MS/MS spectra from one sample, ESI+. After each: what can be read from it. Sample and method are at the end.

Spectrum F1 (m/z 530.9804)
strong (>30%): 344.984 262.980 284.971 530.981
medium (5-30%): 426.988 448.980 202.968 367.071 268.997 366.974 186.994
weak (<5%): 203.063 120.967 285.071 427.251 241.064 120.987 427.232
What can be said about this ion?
Reads as inorganic or metal-containing ion. Estimated probability 0.80. RT 0.4 min.

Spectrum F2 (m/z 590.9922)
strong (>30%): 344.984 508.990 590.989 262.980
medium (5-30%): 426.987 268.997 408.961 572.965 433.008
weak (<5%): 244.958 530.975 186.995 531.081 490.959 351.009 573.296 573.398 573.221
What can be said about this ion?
Reads as inorganic or metal-containing ion. Estimated probability 0.80. RT 0.4 min.

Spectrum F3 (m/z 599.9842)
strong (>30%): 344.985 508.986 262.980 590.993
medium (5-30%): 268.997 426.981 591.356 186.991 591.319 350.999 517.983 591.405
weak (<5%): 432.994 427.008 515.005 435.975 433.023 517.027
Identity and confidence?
Reads as inorganic or metal-containing ion. Estimated probability 0.80. RT 0.4 min.

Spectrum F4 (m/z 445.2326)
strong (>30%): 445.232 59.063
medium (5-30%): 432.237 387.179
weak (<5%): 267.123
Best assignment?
Ion formula C24H33N2O6+; adduct and structure open. Another ion of the same compound would help confirm this. RT 0.5 min.

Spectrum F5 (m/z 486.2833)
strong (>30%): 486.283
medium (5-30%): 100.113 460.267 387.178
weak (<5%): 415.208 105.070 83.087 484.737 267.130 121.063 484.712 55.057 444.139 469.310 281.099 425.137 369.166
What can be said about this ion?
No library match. Candidate ion formulas, none certain: C21H45NO9P+ 0.31. Small ions: 105.070 C8H9+, 100.113 C6H14N+. RT 0.5 min.

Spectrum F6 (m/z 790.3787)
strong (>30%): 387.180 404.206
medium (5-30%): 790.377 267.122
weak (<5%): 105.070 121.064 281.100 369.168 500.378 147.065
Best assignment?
C44H56NO12+; most likely C22H26O6 as [2M+NH4]+. No structure assigned. Another ion of the same compound would help confirm this. Estimated probability 0.75. RT 0.5 min.
Peaks:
790.377 C44H56NO12+ precursor
404.206 C22H30NO6+
387.180 C22H27O6+
267.122 C14H19O5+
105.070 C8H9+

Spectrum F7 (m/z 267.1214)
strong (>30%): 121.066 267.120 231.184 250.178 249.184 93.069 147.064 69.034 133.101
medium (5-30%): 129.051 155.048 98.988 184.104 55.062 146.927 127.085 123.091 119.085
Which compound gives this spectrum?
Best ion formula, uncertain: C12H20NaO5+. This spectrum alone may not be enough to confirm it. RT 0.5 min.

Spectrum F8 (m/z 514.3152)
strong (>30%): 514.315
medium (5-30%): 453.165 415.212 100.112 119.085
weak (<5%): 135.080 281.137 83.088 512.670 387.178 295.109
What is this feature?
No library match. Formula: undetermined. Small ions: 119.085 C9H11+, 100.112 C6H14N+. RT 0.7 min.

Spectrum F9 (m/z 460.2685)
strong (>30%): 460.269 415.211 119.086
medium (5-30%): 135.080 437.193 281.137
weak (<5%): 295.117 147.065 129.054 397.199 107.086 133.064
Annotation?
Best ion formula, uncertain: C26H38NO6+. Estimated probability 0.59. RT 0.7 min.
Peaks:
460.269 C26H38NO6+ precursor
415.211 C24H31O6+ loss of C2H7N
281.137 C15H21O5+
135.080 C9H11O+
119.086 C9H11+

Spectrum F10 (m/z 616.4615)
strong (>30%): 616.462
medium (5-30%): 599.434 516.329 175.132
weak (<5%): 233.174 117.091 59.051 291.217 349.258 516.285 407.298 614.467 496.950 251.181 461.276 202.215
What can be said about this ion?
[M+NH4]+ of C30H62O11; best candidate, uncertain: PPG (10), CC(O)COC(C)COC(C)COC(C)COC(C)COC(C)COC(C)COC(C)COC(C)COC(C)CO. Class: Organooxygen compounds. Estimated probability 0.65. RT 0.7 min.
Peaks:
616.462 C30H66NO11+ precursor
599.434 C30H63O11+ loss of NH3
291.217 C15H31O5+
233.174 C12H25O4+
175.132 C9H19O3+
117.091 C6H13O2+
Structure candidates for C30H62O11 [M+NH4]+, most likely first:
PPG (10), CC(O)COC(C)COC(C)COC(C)COC(C)COC(C)COC(C)COC(C)COC(C)COC(C)CO (0.65)
CC(O)COC(C)COC(C)COC(C)COC(C)COCC(C)OCC(C)OCC(C)OCC(C)OCC(C)O (0.11)
other (0.24)

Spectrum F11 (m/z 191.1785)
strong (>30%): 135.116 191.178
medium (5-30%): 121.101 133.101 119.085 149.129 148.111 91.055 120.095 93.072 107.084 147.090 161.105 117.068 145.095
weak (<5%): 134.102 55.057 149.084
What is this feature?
Ion formula C14H23+; adduct and structure open. This scan alone may not settle the call. Estimated probability 0.93. RT 0.8 min.
Peaks:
191.178 C14H23+ precursor
135.116 C10H15+ loss of C4H8
133.101 C10H13+ loss of C4H10
121.101 C9H13+ loss of C5H10
119.085 C9H11+ loss of C5H12
107.084 C8H11+ loss of C6H12
91.055 C7H7+

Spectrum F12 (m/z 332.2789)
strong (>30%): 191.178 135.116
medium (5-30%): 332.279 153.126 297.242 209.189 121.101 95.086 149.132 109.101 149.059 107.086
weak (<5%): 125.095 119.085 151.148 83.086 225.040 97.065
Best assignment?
C18H38NO4+; most likely C18H34O4 as [M+NH4]+. No structure assigned. RT 0.8 min.

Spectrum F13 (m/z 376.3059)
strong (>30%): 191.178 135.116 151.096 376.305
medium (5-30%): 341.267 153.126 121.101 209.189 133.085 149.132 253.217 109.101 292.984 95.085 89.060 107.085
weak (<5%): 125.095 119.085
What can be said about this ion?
Best ion formula, uncertain: C20H42NO5+. Estimated probability 0.75. RT 0.8 min.
Peaks:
376.305 C20H42NO5+ precursor
341.267 C20H37O4+ loss of H2O + NH3
191.178 C14H23+
153.126 C10H17O+
151.096 C6H15O4+
149.132 C11H17+
135.116 C10H15+
125.095 C8H13O+
121.101 C9H13+
119.085 C9H11+
109.101 C8H13+
107.085 C8H11+
95.085 C7H11+

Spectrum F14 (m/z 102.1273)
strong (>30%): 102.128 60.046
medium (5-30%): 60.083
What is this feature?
Best ion formula, uncertain: C6H16N+. RT 0.9 min.

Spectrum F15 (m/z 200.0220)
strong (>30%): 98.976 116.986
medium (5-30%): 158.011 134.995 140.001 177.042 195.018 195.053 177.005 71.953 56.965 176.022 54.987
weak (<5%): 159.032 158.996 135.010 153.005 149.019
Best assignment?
Reads as calcium adduct ion (CaC6H10NO4+). Estimated probability 0.80. RT 1.0 min.

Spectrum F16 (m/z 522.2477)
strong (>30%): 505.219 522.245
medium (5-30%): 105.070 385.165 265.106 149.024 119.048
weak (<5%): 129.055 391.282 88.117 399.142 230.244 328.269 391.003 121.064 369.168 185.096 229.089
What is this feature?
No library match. Candidate ion formulas, none certain: C22H40N3O9S+ 0.51. If C22H40N3O9S+: peaks explained: 505.219 C22H37N2O9S+, 265.106 C14H17O5+, 149.024 C8H5O3+, 129.055 C6H9O3+, 119.048 C8H7O+, 105.070 C8H9+. Losses from the precursor: NH3 to 505.219. RT 1.0 min.

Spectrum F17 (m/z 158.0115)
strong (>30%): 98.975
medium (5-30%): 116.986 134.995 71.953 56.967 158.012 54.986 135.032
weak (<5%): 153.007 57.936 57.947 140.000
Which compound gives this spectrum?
Reads as inorganic or metal-containing ion. Estimated probability 0.80. RT 1.1 min.

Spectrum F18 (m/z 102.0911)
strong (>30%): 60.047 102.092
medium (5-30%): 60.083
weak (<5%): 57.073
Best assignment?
Best ion formula, uncertain: C5H12NO+. RT 1.1 min.

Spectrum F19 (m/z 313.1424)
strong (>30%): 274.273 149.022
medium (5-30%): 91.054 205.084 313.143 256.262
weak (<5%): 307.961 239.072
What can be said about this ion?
Likely Benzyl butyl phthalate, CCCCOC(=O)c1ccccc1C(=O)OCc1ccccc1 or a close isomer (C19H20O4, [M+H]+). RT 1.1 min.

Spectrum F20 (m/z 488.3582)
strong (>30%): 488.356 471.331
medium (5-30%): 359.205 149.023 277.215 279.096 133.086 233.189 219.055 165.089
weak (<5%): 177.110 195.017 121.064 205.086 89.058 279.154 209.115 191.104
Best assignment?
Likely CC(C)(C)CC(C)(C)c1ccc(OCCOCCOCCOCCOCCOCCO)cc1 (C26H46O7, [M+NH4]+). Class: Benzene and substituted derivatives. Estimated probability 0.75. RT 1.2 min.
Peaks:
488.356 C26H50NO7+ precursor
471.331 C26H47O7+ loss of NH3
359.205 C18H31O7+ (*c1ccc(OCCOCCOCCOCCOCCOCCO)cc1)
233.189 C16H25O+ (*CCOc1ccc(C(C)(C)CC(C)(C)C)cc1)
205.086 C12H13O3+
149.023 C8H5O3+
121.064 C8H9O+
Structure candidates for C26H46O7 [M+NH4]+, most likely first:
CC(C)(C)CC(C)(C)c1ccc(OCCOCCOCCOCCOCCOCCO)cc1 (0.75)
other (0.25)

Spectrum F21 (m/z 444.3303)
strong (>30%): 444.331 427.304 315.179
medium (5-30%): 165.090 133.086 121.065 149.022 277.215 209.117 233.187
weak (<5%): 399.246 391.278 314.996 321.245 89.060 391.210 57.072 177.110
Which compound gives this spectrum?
Likely CC(C)(C)CC(C)(C)c1ccc(OCCOCCOCCOCCOCCO)cc1 (C24H42O6, [M+NH4]+). Class: Benzene and substituted derivatives. Estimated probability 0.76. RT 1.2 min.
Peaks:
444.331 C24H46NO6+ precursor
427.304 C24H43O6+ loss of NH3
315.179 C16H27O6+ (*c1ccc(OCCOCCOCCOCCOCCO)cc1)
209.117 C12H17O3+
165.090 C10H13O2+
149.022 C8H5O3+
121.065 C8H9O+
Structure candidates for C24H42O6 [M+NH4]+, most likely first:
CC(C)(C)CC(C)(C)c1ccc(OCCOCCOCCOCCOCCO)cc1 (0.76)
other (0.24)

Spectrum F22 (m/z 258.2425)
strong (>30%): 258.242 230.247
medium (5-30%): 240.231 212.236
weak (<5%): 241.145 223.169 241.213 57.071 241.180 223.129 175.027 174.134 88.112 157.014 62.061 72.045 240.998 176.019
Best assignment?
Best ion formula, uncertain: C15H32NO2+. Estimated probability 0.79. RT 1.3 min.
Peaks:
258.242 C15H32NO2+ precursor
240.231 C15H30NO+ loss of H2O
230.247 C14H32NO+ loss of CO
212.236 C14H30N+ loss of CH2O2

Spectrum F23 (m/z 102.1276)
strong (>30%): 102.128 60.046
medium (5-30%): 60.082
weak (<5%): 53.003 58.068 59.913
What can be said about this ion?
Best ion formula, uncertain: C6H16N+. RT 1.3 min.

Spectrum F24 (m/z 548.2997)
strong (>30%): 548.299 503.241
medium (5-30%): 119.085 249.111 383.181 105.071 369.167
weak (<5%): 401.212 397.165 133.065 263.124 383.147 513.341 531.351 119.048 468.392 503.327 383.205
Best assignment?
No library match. Formula: undetermined. Losses from the precursor: C2H7N to 503.241. Small ions: 119.085 C9H11+, 105.071 C8H9+. RT 1.7 min.

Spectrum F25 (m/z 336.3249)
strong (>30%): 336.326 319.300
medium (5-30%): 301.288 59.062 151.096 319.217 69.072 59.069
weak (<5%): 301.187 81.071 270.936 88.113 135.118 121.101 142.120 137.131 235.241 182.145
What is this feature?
Best ion formula, uncertain: C22H42NO+. Estimated probability 0.77. RT 1.8 min.
Peaks:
336.326 C22H42NO+ precursor
319.300 C22H39O+ loss of NH3
301.288 C22H37+ loss of H2O + NH3
235.241 C17H31+
121.101 C9H13+
81.071 C6H9+

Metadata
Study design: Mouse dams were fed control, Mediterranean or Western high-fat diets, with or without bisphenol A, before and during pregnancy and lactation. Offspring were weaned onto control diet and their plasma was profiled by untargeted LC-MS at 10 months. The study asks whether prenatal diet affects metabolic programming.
Sample: material: lipid standards; run type: standard
Title: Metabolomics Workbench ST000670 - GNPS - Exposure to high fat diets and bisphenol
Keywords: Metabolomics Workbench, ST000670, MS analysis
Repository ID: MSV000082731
